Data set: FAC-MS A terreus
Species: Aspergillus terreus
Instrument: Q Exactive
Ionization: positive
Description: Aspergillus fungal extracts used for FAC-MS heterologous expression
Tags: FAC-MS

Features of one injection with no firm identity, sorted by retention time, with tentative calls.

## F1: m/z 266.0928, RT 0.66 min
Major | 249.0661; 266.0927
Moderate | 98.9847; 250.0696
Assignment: Formula: undetermined. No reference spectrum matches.

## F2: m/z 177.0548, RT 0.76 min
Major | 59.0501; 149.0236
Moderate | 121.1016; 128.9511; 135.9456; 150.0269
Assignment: Formula: undetermined. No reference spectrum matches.

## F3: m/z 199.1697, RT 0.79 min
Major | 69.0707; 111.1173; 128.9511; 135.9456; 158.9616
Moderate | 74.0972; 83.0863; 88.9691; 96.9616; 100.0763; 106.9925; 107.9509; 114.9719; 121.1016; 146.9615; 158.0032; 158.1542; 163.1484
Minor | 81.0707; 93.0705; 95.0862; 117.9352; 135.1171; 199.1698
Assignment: Fragments with one fitting formula: 158.1542 C9H20NO+, 111.1173 C8H15+. Formula: undetermined. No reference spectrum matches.

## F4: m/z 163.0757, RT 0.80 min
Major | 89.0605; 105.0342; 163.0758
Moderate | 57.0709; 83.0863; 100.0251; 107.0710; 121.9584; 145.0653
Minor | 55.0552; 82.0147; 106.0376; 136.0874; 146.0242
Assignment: Formula: undetermined. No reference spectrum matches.

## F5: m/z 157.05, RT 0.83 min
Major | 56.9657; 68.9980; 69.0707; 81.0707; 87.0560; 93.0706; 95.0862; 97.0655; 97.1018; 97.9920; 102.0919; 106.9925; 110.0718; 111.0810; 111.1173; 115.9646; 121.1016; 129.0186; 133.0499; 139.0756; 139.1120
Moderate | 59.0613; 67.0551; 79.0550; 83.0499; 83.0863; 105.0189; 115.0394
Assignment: Fragments with one fitting formula: 129.0186 C5H5O4+, 115.0394 C5H7O3+, 105.0189 C3H5O4+, 97.0655 C6H9O+. Formula: undetermined. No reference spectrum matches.

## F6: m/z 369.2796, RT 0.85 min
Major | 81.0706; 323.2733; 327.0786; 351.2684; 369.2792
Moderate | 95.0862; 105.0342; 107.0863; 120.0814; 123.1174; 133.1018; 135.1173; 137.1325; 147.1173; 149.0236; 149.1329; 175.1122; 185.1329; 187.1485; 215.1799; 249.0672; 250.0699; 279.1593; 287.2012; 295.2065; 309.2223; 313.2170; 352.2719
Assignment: Fragments with one fitting formula: 149.1329 C11H17+, 147.1173 C11H15+, 137.1325 C10H17+, 135.1173 C10H15+, 133.1018 C10H13+, 123.1174 C9H15+, 120.0814 C8H10N+, 95.0862 C7H11+. Formula: undetermined. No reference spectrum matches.

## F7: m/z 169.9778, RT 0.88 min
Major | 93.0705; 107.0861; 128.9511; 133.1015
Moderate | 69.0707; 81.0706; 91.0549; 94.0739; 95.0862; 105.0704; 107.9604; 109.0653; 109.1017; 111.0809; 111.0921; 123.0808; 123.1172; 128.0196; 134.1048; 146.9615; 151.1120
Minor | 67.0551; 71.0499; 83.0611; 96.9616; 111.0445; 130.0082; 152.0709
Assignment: Formula: undetermined. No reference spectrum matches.

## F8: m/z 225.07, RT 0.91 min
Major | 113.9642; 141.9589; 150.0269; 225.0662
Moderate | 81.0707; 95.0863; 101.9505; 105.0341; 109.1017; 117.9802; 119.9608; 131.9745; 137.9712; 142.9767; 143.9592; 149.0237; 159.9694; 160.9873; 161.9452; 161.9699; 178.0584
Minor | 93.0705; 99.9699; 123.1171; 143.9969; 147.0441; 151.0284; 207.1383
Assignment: Fragments with one fitting formula: 109.1017 C8H13+, 93.0705 C7H9+. Formula: undetermined. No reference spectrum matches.

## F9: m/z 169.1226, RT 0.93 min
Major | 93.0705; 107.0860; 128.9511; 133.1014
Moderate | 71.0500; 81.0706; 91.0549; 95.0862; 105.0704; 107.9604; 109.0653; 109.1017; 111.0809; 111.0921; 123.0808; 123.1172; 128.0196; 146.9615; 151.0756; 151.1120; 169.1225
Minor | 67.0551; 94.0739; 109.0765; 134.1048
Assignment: Fragments with one fitting formula: 151.1120 C10H15O+, 123.1172 C9H15+, 123.0808 C8H11O+, 111.0921 C6H11N2+, 111.0809 C7H11O+, 109.1017 C8H13+, 109.0653 C7H9O+, 107.0860 C8H11+, 95.0862 C7H11+, 93.0705 C7H9+. Formula: undetermined. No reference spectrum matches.

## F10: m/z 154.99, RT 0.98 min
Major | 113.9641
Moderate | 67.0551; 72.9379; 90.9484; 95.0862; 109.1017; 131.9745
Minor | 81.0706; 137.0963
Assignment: Formula: undetermined. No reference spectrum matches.

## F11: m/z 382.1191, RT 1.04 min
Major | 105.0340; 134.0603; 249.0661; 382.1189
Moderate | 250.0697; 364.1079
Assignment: Formula: undetermined. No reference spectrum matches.

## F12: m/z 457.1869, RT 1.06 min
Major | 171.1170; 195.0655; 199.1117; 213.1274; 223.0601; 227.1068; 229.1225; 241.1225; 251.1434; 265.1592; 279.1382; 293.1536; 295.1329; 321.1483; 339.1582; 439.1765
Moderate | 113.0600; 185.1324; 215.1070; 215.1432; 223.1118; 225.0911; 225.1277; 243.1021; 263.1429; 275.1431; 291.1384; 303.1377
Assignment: Probably not a sample metabolite as such: calcium adduct ion, CaC16H35NO11+.

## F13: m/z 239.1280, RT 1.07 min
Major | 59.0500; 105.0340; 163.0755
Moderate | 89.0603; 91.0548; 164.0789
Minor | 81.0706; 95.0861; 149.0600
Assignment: Fragments with one fitting formula: 91.0548 C7H7+, 89.0603 C4H9O2+. Formula: undetermined. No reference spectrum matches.

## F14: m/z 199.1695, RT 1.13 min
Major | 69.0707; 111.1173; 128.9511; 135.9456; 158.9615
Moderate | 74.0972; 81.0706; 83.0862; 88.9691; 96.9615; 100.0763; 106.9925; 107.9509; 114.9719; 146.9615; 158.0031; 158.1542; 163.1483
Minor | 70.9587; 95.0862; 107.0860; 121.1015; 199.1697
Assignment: Fragments with one fitting formula: 158.1542 C9H20NO+, 111.1173 C8H15+. Formula: undetermined. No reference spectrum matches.

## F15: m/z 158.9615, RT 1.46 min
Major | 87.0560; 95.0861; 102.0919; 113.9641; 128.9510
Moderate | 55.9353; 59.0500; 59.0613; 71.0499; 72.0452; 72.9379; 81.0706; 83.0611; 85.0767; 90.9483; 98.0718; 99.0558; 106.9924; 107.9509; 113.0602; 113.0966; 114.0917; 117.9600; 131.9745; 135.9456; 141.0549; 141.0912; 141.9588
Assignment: Formula: undetermined. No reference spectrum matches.

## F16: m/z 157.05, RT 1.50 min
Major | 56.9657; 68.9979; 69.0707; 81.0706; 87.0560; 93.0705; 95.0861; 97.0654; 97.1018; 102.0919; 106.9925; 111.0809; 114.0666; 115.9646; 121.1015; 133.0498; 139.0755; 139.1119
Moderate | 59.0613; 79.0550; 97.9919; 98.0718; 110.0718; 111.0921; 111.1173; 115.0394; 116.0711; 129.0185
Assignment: Fragments with one fitting formula: 129.0185 C5H5O4+, 115.0394 C5H7O3+, 97.0654 C6H9O+. Formula: undetermined. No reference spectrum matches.

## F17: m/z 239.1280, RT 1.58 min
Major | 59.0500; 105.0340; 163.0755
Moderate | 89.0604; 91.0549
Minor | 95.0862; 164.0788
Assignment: Fragments with one fitting formula: 91.0549 C7H7+, 89.0604 C4H9O2+. Formula: undetermined. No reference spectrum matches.

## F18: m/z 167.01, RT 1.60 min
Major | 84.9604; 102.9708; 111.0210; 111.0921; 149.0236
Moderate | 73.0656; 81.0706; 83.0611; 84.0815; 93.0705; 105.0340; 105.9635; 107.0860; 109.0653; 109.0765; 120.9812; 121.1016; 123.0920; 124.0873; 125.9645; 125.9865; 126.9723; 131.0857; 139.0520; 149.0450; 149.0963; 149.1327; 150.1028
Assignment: Formula: undetermined. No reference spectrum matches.

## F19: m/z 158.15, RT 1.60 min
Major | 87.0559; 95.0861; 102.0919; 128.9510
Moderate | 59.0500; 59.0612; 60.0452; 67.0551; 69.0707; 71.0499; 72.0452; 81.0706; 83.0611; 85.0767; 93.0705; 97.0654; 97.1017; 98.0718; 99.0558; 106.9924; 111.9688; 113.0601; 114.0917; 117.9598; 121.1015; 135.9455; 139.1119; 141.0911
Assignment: Formula: undetermined. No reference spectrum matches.
